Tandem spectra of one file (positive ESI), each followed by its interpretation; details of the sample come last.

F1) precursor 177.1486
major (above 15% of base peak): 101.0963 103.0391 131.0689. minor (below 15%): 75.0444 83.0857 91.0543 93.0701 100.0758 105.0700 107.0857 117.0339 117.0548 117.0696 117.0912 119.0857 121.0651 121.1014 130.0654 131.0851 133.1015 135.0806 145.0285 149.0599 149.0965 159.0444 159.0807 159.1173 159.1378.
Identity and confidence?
Ion C9H21O3+, likely [M+H]+ of C9H20O3; structure open. tR 5.5 min.

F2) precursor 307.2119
major (above 15% of base peak): 97.0649 [C6H9O+] 115.0755 [C6H11O2+]. minor (below 15%): 75.0444 [C3H7O2+] 79.0544 87.0442 [C4H7O2+] 87.0806 105.0700 [C8H9+] 114.0663 117.0910 [C6H13O2+] 133.0860 144.0656 188.1069 289.1076 289.1445 307.2082 [C15H31O6+ precursor].
Annotation?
Ion C15H31O6+, likely [M+H]+ of C15H30O6; structure open. Confidence 0.82. tR 5.6 min.

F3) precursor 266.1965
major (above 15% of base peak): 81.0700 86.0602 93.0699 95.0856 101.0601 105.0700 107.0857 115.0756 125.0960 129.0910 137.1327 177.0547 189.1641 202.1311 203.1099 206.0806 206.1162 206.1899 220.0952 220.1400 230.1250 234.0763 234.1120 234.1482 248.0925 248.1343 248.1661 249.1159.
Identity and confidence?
Tentative composition C12H28NO5+. This ion alone may not settle the call. tR 5.6 min.

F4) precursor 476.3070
major (above 15% of base peak): 87.0443 [C4H7O2+] 89.0599 [C4H9O2+] 99.0442 [C5H7O2+] 101.0599 [C5H9O2+] 125.0599 [C7H9O2+] 131.0706 [C6H11O3+] 133.0860 143.0705 [C7H11O3+] 275.1489 363.2022 [C17H31O8+]. minor (below 15%): 83.0493 [C5H7O+] 85.0286 [C4H5O2+] 85.0652 [C5H9O+] 95.0495 [C6H7O+] 97.0649 [C6H9O+] 103.0756 [C5H11O2+] 109.0648 111.0442 [C6H7O2+] 113.0599 [C6H9O2+] 115.0756 [C6H11O2+] 117.0545 [C5H9O3+] 137.0599 [C8H9O2+] 155.0711 [C8H11O3+] 175.0968 [C8H15O4+] 177.1126 [C8H17O4+] 187.0968 [C9H15O4+] 219.1227 [C10H19O5+] 348.2022.
Annotation?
Ion C20H46NO11+, likely [M+NH4]+ of C20H42O11; structure open. Confidence 0.80. tR 5.6 min.
Ranked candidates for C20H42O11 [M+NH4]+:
  decaethylene glycol, OCCOCCOCCOCCOCCOCCOCCOCCOCCOCCO 0.12
  none of these 0.88

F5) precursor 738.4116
major (above 15% of base peak): 103.0391 [C4H7O3+] 117.0548 [C5H9O3+]. minor (below 15%): 87.0442 [C4H7O2+] 89.0599 [C4H9O2+] 103.0753 117.0912 131.0704 133.0860 147.0653 [C6H11O4+] 161.0811 [C7H13O4+].
Identity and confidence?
[M+NH4]+ of C31H60O18; best candidate, uncertain: COC(=O)COCCOCCOCCOCCOCCOCCOCCOCCOCCOCCOCCOCCOCCOCC(=O)O. Class: Carboxylic acids and derivatives. Confidence 0.54. tR 5.6 min.
Ranked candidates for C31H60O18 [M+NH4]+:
  COC(=O)COCCOCCOCCOCCOCCOCCOCCOCCOCCOCCOCCOCCOCCOCC(=O)O 0.54
  none of these 0.46

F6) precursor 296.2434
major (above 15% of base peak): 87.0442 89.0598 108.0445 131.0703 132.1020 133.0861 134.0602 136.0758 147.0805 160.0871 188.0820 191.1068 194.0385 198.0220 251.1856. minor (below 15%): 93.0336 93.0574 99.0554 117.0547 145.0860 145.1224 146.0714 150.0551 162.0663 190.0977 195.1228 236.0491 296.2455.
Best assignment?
Tentative composition C14H34NO5+. This scan alone may not settle the call. tR 5.6 min.

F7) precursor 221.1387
major (above 15% of base peak): 103.0391 [C4H7O3+] 103.0754 [C5H11O2+] 117.0547 [C5H9O3+]. minor (below 15%): 87.0442 [C4H7O2+] 87.0806 [C5H11O+] 89.0598 [C4H9O2+] 101.0962 105.0700 107.0704 [C4H11O3+] 119.0704 [C5H11O3+] 119.0854 133.1012 147.0801 147.1169 161.0961 161.1326 163.0755 175.1116 203.0704 203.1060 203.1431.
Annotation?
Ion C10H21O5+, likely [M+H]+ of C10H20O5; structure open. Confidence 0.84. tR 5.6 min.

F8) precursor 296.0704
major (above 15% of base peak): 87.0442 [C4H7O2+] 131.0704 [C6H11O3+] 134.0601 [C8H8NO+ from *c1ccc(NC(C)=O)cc1] 136.0758 [C8H10NO+ from *c1ccc(NC(C)=O)cc1] 145.0860 147.0804 [C10H11O+] 188.0820 [C10H10N3O+] 198.0220 [C8H8NO3S+ from *S(=O)(=O)c1ccc(NC(C)=O)cc1] 296.0702 [C12H14N3O4S+ precursor]. minor (below 15%): 89.0598 [C4H9O2+] 93.0336 93.0574 99.0553 [C4H7N2O+ from *Nc1cc(C)on1] 108.0444 [C6H6NO+] 117.0547 [C5H9O3+] 117.0910 132.1020 146.0712 [C8H8N3+] 150.0550 160.0870 [C9H10N3+] 162.0663 [C8H8N3O+] 190.0979 [C10H12N3O+] 191.1067 194.0384 [C8H8N3OS+] 236.0495 [C10H10N3O2S+] 251.1855 278.1406 279.1806.
Identity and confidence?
Likely Acetyl-sulfamethoxazole, CC(=O)Nc1ccc(S(=O)(=O)Nc2cc(C)on2)cc1 (C12H13N3O4S, [M+H]+). Confidence 0.79. tR 5.7 min.
Ranked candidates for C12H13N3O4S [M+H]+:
  Acetyl-sulfamethoxazole, CC(=O)Nc1ccc(S(=O)(=O)Nc2cc(C)on2)cc1 0.79
  none of these 0.21

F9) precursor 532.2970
major (above 15% of base peak): 89.0598 [C4H9O2+] 117.0547 [C5H9O3+] 133.0860. minor (below 15%): 87.0442 [C4H7O2+] 101.0598 [C5H9O2+] 103.0391 103.0754 [C5H11O2+] 113.0598 117.0909 131.0705 [C6H11O3+] 145.0861 147.1017 [C7H15O3+] 161.0810 [C7H13O4+] 177.1123 [C8H17O4+] 191.1279 [C9H19O4+] 532.3029 [C22H46NO13+ precursor].
Which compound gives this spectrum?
Ion C22H46NO13+, likely [M+NH4]+ of C22H42O13; structure open. Confidence 0.72. tR 5.7 min.
Ranked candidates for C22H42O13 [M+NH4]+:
  O=C(O)CCOCCOCCOCCOCCOCCOCCOCCOCCOCCC(=O)O 0.10
  COC(=O)COCCOCCOCCOCCOCCOCCOCCOCCOCC(=O)OC 0.04
  none of these 0.86

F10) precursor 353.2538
major (above 15% of base peak): 87.0442 [C4H7O2+] 99.0805 [C6H11O+] 103.0754 [C5H11O2+] 117.0911 [C6H13O2+] 143.1069 [C8H15O2+] 161.1175 [C8H17O3+]. minor (below 15%): 81.0701 [C6H9+] 83.0493 [C5H7O+] 85.0650 [C5H9O+] 89.0598 [C4H9O2+] 95.0492 [C6H7O+] 95.0856 [C7H11+] 101.0598 [C5H9O2+] 107.0856 [C8H11+] 112.0759 115.0755 [C6H11O2+] 117.0547 [C5H9O3+] 119.0858 [C9H11+] 144.1020 145.1015 [C11H13+] 175.1335 [C9H19O3+] 215.1077 229.1226 275.1298 289.1440 317.1398 335.1534 353.2489.
Which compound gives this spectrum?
Ion C17H37O7+, likely [M+H]+ of C17H36O7; structure open. Confidence 0.83. tR 5.7 min.

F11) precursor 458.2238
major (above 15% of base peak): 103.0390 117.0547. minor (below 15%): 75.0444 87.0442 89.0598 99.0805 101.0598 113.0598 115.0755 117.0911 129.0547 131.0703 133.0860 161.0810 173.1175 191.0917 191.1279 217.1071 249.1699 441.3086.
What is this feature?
Tentative formulas, best first: C18H36NO12+ (97% of fragment height). Top candidate: [M+NH4]+ of C18H32O12. Under C18H36NO12+: fragments: 191.1279 C9H19O4+, 173.1175 C9H17O3+, 161.0810 C7H13O4+, 129.0547 C6H9O3+, 117.0911 C6H13O2+, 117.0547 C5H9O3+, 115.0755 C6H11O2+, 103.0390 C4H7O3+, 89.0598 C4H9O2+, 75.0444 C3H7O2+. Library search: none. tR 5.7 min.

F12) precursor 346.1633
major (above 15% of base peak): 107.0259 117.0547 [C5H9O3+]. minor (below 15%): 85.0287 99.0442 [C5H7O2+] 103.0756 151.0522 161.0813 [C7H13O4+] 195.0785 [C12H12NaO+] 233.1177 261.1129 265.1438 274.1699 293.1387 293.1750 311.1498 328.1196 328.1580 329.1349 346.1597 [C17H25NNaO5+ precursor].
What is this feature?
Tentative composition C17H25NNaO5+. This ion alone may not settle the call. Confidence 0.75. tR 5.7 min.

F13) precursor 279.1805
major (above 15% of base peak): 87.0442 [C4H7O2+] 101.0598 [C5H9O2+] 145.0861 [C7H13O3+]. minor (below 15%): 81.0701 85.0650 [C5H9O+] 91.0543 105.0547 105.0700 113.0598 [C6H9O2+] 117.0911 [C6H13O2+] 119.0857 131.0704 [C6H11O3+] 149.0235 159.0807 159.1168 163.0966 173.0961 187.1118 201.0912 201.1273 215.1074 215.1428 219.1013 233.1174 233.1533 243.1385 261.1124 261.1491.
Identity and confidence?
Ion C13H27O6+, likely [M+H]+ of C13H26O6; structure open. Confidence 0.89. tR 5.7 min.

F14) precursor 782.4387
major (above 15% of base peak): 87.0443 [C4H7O2+] 89.0598 [C4H9O2+] 103.0391 [C4H7O3+] 117.0547 [C5H9O3+]. minor (below 15%): 103.0754 [C5H11O2+] 117.0913 131.0704 [C6H11O3+] 133.0861 147.0650 [C6H11O4+] 161.0811 [C7H13O4+] 177.1120 235.1177 782.4379 [C33H68NO19+ precursor].
Identity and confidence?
[M+NH4]+ of C33H64O19; best candidate, uncertain: COC(=O)COCCOCCOCCOCCOCCOCCOCCOCCOCCOCCOCCOCCOCCOCCOCC(=O)O. Class: Carboxylic acids and derivatives. Confidence 0.66. tR 5.7 min.
Ranked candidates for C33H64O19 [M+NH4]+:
  COC(=O)COCCOCCOCCOCCOCCOCCOCCOCCOCCOCCOCCOCCOCCOCCOCC(=O)O 0.66
  none of these 0.34

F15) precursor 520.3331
major (above 15% of base peak): 87.0442 [C4H7O2+] 89.0598 [C4H9O2+] 99.0441 [C5H7O2+] 101.0598 [C5H9O2+] 103.0754 [C5H11O2+] 125.0598 [C7H9O2+] 133.0860 143.0704 [C7H11O3+] 407.2280 [C19H35O9+] 520.3360 [C22H50NO12+ precursor]. minor (below 15%): 83.0493 [C5H7O+] 85.0650 [C5H9O+] 95.0491 [C6H7O+] 97.0649 [C6H9O+] 111.0442 [C6H7O2+] 113.0598 [C6H9O2+] 115.0755 [C6H11O2+] 117.0547 [C5H9O3+] 131.0704 [C6H11O3+] 147.1014 [C7H15O3+] 155.0705 [C8H11O3+] 175.0968 [C8H15O4+] 177.1120 [C8H17O4+] 187.0965 [C9H15O4+] 231.1230 [C11H19O5+] 275.1496 [C13H23O6+] 319.1759 392.2286.
What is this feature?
Ion C22H50NO12+, likely [M+NH4]+ of C22H46O12; structure open. Confidence 0.81. tR 5.7 min.
Ranked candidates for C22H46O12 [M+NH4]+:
  undecaethylene glycol, OCCOCCOCCOCCOCCOCCOCCOCCOCCOCCOCCO 0.10
  none of these 0.90

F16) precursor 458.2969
major (above 15% of base peak): 75.0443 [C3H7O2+] 87.0442 [C4H7O2+] 89.0598 [C4H9O2+] 99.0805 [C6H11O+] 103.0754 [C5H11O2+] 115.0754 [C6H11O2+] 117.0547 [C5H9O3+] 117.0910 [C6H13O2+] 131.0703 [C6H11O3+] 133.0860 173.1173 [C9H17O3+] 191.1278 [C9H19O4+]. minor (below 15%): 97.0648 [C6H9O+] 99.0441 [C5H7O2+] 101.0598 [C5H9O2+] 113.0597 [C6H9O2+] 145.0859 [C7H13O3+] 147.1016 [C7H15O3+] 159.1018 [C8H15O3+] 161.0810 [C7H13O4+] 161.1172 [C8H17O3+] 175.0967 [C8H15O4+] 175.1330 [C9H19O3+] 187.1329 205.1436 [C10H21O4+] 249.1700 [C12H25O5+] 307.2116 [C15H31O6+] 441.3113.
Annotation?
Ion C20H44NO10+, likely [M+NH4]+ of C20H40O10; structure open. Confidence 0.82. tR 5.8 min.

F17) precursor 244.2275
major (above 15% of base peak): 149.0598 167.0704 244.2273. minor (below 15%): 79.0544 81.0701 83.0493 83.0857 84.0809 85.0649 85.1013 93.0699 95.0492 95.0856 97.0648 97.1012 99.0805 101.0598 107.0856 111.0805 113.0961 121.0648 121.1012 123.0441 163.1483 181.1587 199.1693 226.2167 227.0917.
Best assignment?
Tentative composition C14H30NO2+. This ion alone may not settle the call. tR 5.8 min.

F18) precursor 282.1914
major (above 15% of base peak): 87.0442 [C4H7O2+] 89.0598 [C4H9O2+] 103.0390 [C4H7O3+] 103.0753 [C5H11O2+] 145.1224 [C8H17O2+] 147.1016 [C7H15O3+] 163.0965 [C7H15O4+] 265.1647 [C12H25O6+]. minor (below 15%): 77.0599 [C3H9O2+] 83.0857 [C6H11+] 101.0961 [C6H13O+] 107.0703 [C4H11O3+] 131.0703 147.0653 [C6H11O4+] 163.1329 165.1122 [C7H17O4+] 191.0914 207.1591 [C10H23O4+] 209.1020 [C8H17O6+] 219.1591 [C11H23O4+].
Best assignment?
[M+NH4]+ of C12H24O6; best candidate, uncertain: 2-[2-[2-(2-butoxyethoxy)ethoxy]ethoxy]acetic acid, CCCCOCCOCCOCCOCC(=O)O. Class: Carboxylic acids and derivatives. Confidence 0.52. tR 5.8 min.
Ranked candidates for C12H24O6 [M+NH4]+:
  2-[2-[2-(2-butoxyethoxy)ethoxy]ethoxy]acetic acid, CCCCOCCOCCOCCOCC(=O)O 0.52
  none of these 0.48

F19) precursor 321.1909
major (above 15% of base peak): 99.0442 [C5H7O2+] 113.0598 [C6H9O2+] 164.0707. minor (below 15%): 81.0701 [C6H9+] 87.0442 89.0598 [C4H9O2+] 99.0805 [C6H11O+] 136.0758 138.0915 143.1069 [C8H15O2+] 152.0708 196.0969 215.1278 [C11H19O4+] 243.1382 257.1539 259.1541 285.1847 289.1539 303.1598.
Best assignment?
Ion C15H29O7+, likely [M+H]+ of C15H28O7; structure open. Confidence 0.83. tR 5.9 min.

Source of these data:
Source given for the study: environmental samples
Acquired on: Q Exactive
Material: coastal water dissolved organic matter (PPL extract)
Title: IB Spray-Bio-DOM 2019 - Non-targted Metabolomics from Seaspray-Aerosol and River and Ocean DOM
